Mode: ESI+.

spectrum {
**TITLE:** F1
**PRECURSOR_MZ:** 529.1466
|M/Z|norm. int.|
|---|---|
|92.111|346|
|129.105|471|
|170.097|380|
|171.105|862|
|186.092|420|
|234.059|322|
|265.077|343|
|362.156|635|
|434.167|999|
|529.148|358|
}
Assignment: Not annotated. RT 23.6 min.

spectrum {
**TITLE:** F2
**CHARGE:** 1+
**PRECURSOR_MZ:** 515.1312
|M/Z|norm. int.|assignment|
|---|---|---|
|155.073|74||
|171.105|57||
|186.092|123|C12H12NO+|
|251.061|53||
|251.086|69|C12H15N2O2S+|
|265.077|999||
|266.083|217||
|405.100|95|C24H21O2S2+|
|420.150|67||
|515.132|78|C25H27N2O6S2+ (precursor)|
}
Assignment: Best ion formula, uncertain: C25H27N2O6S2+. Estimated probability 0.57. RT 23.5 min.
Structure candidates for C25H26N2O6S2 [M+H]+, most likely first: CC1(C)C(C=CC=CC=C2Nc3ccc(S(=O)(=O)O)cc3C2(C)C)=Nc2ccc(S(=O)(=O)O)cc21 (0.13); not listed (0.87)

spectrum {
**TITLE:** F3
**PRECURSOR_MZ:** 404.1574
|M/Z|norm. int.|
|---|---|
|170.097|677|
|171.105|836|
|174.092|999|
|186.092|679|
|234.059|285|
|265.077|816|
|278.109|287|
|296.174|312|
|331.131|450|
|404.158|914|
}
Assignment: No confident match or formula. RT 23.5 min.

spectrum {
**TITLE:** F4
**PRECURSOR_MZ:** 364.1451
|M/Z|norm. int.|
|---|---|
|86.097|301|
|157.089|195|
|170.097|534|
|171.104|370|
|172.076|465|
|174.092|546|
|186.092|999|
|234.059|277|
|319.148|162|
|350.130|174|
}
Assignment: Probably not a sample metabolite as such: calcium adduct ion, CaC12H28N4O4S+. Estimated probability 0.52. RT 23.5 min.

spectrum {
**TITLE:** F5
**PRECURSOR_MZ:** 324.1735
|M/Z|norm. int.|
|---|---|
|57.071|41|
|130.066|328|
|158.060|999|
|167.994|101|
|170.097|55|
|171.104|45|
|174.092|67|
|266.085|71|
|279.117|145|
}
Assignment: Mass differences fit C2H7N to 279.117. Low-mass fragments fit 130.066 C9H8N+. Commonly read as 130.066 (indole methylene), though other structures fit. RT 23.6 min.

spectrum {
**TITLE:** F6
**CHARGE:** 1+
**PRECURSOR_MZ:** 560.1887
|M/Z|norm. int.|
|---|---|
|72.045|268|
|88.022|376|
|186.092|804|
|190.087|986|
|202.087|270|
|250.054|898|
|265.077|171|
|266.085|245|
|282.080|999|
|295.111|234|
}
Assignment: Low-mass fragments fit 72.045 C3H6NO+. RT 23.6 min.

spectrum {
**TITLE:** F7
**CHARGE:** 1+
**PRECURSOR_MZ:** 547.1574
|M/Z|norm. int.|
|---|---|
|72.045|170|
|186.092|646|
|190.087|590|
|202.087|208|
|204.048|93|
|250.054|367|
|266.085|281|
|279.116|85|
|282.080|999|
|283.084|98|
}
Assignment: Tentative formulas, best first: C17H33N4O12P2+ (score 0.21, explains 97%). Low-mass fragments fit 72.045 C3H6NO+. RT 23.6 min.

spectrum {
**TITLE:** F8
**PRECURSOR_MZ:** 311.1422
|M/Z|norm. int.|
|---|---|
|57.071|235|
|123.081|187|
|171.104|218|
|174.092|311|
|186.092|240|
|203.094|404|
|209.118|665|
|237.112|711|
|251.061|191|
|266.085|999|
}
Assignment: Mass differences fit C2H7N to 266.085. Low-mass fragments fit 123.081 C8H11O+, 57.071 C4H9+. RT 23.5 min.

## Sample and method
Source given for the study: environmental samples
Study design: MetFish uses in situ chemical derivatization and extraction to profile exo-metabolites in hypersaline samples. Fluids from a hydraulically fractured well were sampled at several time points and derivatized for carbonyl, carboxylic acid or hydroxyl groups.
Run details: material: fracking fluid; method: amino acid targeted analysis
Study: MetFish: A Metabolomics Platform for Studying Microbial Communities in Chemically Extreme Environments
